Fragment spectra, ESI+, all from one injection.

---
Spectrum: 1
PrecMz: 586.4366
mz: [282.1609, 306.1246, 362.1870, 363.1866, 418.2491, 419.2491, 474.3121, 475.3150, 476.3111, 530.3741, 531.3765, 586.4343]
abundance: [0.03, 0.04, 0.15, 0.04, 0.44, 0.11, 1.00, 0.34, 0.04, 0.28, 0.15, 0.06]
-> Ion C36H61NO3P+, likely [M+H]+ of C36H60NO3P; structure open. Class: Benzene and substituted derivatives. It comes off at 9.7 min.
Assigned peaks: 306.1246 C16H21NO3P+ | 362.1870 C20H29NO3P+ | 418.2491 C24H37NO3P+ | 474.3121 C28H45NO3P+ | 530.3741 C32H53NO3P+ (C4H8 lost) | 586.4343 C36H61NO3P+ (precursor)
Structure candidates for C36H60NO3P [M+H]+, most likely first: CCCCN(CCCC)P(=O)(Oc1ccc(C(C)(C)C)cc1C(C)(C)C)Oc1ccc(C(C)(C)C)cc1C(C)(C)C (in silico) 11% | CC(C)(C)c1cc(C(C)(C)C)c(OP(N)(=O)Oc2c(C(C)(C)C)cc(C(C)(C)C)cc2C(C)(C)C)c(C(C)(C)C)c1 (in silico) 3% | none of these 86%

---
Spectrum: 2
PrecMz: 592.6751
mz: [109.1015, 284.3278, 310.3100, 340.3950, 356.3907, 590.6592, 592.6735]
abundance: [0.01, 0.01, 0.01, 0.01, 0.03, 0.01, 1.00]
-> Tentative composition C41H86N+. It comes off at 9.7 min.

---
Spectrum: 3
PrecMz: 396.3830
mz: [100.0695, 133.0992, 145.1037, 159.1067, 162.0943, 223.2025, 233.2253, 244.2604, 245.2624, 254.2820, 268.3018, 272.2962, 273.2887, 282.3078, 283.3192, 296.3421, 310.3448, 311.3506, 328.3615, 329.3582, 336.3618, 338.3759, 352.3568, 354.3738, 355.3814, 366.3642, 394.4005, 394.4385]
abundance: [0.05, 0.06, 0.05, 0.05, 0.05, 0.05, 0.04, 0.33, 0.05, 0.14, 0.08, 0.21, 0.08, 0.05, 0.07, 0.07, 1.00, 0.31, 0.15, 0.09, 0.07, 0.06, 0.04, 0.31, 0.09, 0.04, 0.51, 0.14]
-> Tentative composition C25H50NO2+. A better scan would help confirm this. It comes off at 9.7 min.

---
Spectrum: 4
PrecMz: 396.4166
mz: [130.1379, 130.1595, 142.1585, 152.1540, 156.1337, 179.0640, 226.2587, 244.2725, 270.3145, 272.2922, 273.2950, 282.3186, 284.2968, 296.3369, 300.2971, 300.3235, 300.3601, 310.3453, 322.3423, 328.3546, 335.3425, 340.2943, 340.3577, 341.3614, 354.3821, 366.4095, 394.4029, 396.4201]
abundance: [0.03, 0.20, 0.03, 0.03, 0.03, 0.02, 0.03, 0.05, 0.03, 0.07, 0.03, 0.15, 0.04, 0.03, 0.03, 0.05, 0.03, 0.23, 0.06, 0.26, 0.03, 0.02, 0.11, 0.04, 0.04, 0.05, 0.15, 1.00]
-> Mass differences fit C5H8 to 328.3546. Low-mass fragments fit 142.1585 C9H20N+, 130.1595 C8H20N+. No formula scored well. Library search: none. It comes off at 9.8 min.

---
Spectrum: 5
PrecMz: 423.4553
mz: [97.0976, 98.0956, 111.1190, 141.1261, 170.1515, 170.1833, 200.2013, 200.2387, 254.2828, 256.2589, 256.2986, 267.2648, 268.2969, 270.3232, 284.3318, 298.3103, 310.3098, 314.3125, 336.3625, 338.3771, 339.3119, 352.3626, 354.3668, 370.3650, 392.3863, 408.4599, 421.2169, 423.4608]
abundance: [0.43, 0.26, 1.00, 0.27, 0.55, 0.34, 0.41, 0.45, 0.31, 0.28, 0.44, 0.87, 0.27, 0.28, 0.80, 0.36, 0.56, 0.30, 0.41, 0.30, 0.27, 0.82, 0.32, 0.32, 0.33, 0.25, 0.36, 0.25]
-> Tentative composition C29H59O+. Much of the strong signal is not assigned to this ion. It comes off at 9.9 min.

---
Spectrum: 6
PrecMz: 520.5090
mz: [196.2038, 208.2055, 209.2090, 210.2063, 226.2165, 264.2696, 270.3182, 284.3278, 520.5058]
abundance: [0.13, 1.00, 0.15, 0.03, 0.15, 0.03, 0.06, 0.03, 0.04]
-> Tentative composition C34H66NO2+. A better scan would help confirm this. It comes off at 9.9 min.
Assigned peaks: 208.2055 C14H26N+ | 226.2165 C14H28NO+ | 520.5058 C34H66NO2+ (precursor)

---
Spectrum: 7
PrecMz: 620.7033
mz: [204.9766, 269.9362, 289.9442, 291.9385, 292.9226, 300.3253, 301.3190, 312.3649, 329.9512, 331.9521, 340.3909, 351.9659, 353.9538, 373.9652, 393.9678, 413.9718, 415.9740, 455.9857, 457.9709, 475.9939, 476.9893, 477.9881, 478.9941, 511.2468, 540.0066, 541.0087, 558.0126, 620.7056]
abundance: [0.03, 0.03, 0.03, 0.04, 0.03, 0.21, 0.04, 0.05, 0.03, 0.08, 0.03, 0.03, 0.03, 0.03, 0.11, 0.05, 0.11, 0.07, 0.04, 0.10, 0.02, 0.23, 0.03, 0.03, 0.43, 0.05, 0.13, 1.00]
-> Likely inorganic or metal-containing ion. It comes off at 10.0 min.

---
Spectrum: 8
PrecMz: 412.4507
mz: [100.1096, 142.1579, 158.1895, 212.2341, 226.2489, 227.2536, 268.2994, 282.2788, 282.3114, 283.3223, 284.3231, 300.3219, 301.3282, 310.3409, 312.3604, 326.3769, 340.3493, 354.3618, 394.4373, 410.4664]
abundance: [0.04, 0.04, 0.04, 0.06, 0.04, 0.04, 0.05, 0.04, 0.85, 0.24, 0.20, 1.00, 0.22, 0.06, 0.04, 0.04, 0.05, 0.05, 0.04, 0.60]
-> Ion formula C27H58NO+; adduct and structure open. A better scan would help confirm this. Much of the strong signal is not assigned to this ion. It comes off at 10.0 min.

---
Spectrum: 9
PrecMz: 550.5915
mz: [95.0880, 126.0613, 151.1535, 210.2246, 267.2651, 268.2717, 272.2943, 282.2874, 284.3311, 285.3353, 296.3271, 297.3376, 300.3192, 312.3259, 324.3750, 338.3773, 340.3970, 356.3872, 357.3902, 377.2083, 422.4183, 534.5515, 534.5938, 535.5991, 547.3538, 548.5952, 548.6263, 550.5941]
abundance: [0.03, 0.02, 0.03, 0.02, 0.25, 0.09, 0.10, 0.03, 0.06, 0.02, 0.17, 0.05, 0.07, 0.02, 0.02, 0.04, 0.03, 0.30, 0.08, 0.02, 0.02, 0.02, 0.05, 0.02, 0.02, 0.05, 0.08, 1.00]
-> Tentative composition C37H76NO+. It comes off at 10.0 min.

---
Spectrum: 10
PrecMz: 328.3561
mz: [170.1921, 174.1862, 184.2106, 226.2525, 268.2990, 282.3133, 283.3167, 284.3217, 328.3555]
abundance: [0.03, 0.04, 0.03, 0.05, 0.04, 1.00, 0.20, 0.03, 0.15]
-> Ion formula C21H46NO+; adduct and structure open. A better scan would help confirm this. It comes off at 10.1 min.

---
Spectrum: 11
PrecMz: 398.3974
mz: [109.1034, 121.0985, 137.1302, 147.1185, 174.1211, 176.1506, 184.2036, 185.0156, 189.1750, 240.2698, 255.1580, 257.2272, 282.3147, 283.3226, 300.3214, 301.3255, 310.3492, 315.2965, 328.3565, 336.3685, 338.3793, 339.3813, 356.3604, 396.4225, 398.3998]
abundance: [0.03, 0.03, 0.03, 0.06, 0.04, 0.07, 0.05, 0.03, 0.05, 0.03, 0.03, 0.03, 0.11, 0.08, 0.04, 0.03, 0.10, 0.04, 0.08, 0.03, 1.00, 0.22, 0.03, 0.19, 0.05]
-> Tentative composition C25H52NO2+. It comes off at 10.1 min.
Assigned peaks: 282.3147 C19H40N+ | 310.3492 C21H44N+ (C4H8O2 lost) | 328.3565 C21H46NO+ (C4H6O lost) | 338.3793 C23H48N+ (C2H4O2 lost) | 398.3998 C25H52NO2+ (precursor)

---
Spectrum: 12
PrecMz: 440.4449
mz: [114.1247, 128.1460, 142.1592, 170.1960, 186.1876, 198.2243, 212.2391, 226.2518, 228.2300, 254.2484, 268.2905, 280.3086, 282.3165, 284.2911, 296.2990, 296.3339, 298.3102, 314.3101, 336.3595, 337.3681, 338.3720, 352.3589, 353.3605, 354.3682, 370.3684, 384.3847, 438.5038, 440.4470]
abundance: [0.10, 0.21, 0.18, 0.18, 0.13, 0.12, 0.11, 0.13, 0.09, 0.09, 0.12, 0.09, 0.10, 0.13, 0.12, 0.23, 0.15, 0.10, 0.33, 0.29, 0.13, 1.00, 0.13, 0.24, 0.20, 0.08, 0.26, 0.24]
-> Tentative composition C28H58NO2+. It comes off at 10.1 min.

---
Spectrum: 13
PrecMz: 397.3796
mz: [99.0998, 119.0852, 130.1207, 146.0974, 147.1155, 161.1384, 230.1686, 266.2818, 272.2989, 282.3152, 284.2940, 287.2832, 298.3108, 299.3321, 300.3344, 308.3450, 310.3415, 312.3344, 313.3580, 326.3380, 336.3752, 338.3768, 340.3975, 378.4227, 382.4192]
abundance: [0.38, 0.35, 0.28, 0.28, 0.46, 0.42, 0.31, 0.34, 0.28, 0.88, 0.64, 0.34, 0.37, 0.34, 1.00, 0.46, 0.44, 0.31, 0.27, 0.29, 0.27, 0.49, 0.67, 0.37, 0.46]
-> Tentative composition C29H49+. A better scan would help confirm this. It comes off at 10.1 min.

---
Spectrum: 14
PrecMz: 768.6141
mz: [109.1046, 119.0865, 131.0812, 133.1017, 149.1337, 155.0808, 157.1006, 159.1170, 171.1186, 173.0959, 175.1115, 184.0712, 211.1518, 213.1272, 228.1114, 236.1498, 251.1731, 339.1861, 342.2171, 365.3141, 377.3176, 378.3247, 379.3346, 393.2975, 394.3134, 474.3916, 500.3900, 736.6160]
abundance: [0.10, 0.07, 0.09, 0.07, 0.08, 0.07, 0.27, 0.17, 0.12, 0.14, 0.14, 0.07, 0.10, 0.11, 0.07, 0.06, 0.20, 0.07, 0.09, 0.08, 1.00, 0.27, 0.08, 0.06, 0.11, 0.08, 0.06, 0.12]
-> Tentative composition C48H82NO6+. A better scan would help confirm this. It comes off at 10.2 min.

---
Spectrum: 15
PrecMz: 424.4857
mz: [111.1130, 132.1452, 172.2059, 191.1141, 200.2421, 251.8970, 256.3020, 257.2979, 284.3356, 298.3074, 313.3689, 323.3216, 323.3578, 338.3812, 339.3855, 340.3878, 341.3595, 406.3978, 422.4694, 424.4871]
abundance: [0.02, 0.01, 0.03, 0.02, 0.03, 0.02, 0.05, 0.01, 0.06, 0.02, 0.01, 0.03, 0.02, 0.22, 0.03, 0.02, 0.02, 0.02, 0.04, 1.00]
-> Tentative composition C29H62N+. A better scan would help confirm this. It comes off at 10.2 min.

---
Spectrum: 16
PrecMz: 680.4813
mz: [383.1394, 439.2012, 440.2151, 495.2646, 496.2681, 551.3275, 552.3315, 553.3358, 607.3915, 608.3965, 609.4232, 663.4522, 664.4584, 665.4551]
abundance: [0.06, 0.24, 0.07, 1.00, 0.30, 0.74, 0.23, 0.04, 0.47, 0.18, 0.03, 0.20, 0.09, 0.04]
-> Likely Tris(2,4-di-tert-butylphenyl)phosphate, CC(C)(C)c1ccc(OP(=O)(Oc2ccc(C(C)(C)C)cc2C(C)(C)C)Oc2ccc(C(C)(C)C)cc2C(C)(C)C)c(C(C)(C)C)c1 (C42H63O4P, [M+NH4]+). It comes off at 10.2 min.
Assigned peaks: 383.1394 C22H24O4P+ | 495.2646 C30H40O4P+ | 551.3275 C34H48O4P+ | 607.3915 C38H56O4P+ (C4H11N lost) | 663.4522 C42H64O4P+ (NH3 lost)
Structure candidates for C42H63O4P [M+NH4]+, most likely first: Tris(2,4-di-tert-butylphenyl)phosphate, CC(C)(C)c1ccc(OP(=O)(Oc2ccc(C(C)(C)C)cc2C(C)(C)C)Oc2ccc(C(C)(C)C)cc2C(C)(C)C)c(C(C)(C)C)c1 80% | none of these 20%

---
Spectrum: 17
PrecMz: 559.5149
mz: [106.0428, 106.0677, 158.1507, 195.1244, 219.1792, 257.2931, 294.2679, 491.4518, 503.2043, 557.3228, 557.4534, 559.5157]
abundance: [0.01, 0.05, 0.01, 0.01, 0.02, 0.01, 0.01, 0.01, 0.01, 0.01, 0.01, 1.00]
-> Ion formula C34H68N2NaO2+; adduct and structure open. This ion alone may not settle the call. It comes off at 10.4 min.

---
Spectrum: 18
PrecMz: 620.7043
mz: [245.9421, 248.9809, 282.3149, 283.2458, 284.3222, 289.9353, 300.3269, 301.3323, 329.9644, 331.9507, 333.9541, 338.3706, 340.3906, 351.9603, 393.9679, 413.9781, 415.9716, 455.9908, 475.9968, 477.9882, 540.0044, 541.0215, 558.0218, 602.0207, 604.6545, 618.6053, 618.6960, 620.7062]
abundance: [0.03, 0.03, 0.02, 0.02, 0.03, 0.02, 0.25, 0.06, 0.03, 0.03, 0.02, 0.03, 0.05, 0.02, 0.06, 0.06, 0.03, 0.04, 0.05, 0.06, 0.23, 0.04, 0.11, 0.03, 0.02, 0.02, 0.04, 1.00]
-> Likely inorganic or metal-containing ion. A better scan would help confirm this. It comes off at 10.4 min.

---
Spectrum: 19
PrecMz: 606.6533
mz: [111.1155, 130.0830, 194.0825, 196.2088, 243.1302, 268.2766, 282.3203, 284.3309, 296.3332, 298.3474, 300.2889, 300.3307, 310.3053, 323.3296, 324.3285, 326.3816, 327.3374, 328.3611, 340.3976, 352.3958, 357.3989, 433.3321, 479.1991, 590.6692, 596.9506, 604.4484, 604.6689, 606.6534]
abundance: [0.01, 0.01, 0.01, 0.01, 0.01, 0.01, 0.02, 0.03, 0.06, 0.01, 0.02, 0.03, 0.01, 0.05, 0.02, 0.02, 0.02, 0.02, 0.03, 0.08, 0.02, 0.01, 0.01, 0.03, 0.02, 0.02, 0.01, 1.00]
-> Tentative formulas, best first: C41H84NO+ 0.26. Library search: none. It comes off at 10.5 min.

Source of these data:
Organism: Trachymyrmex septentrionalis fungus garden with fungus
Mass spectrometer: maXis
Study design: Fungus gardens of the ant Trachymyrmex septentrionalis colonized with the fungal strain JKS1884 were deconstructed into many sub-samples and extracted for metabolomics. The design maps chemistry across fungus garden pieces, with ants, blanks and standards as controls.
Sample: strain: JKS1884; method: C18 reverse phase, ESI positive, maXis Q-TOF; extract: dichloromethane-methanol 2:1; material: fungus garden
Data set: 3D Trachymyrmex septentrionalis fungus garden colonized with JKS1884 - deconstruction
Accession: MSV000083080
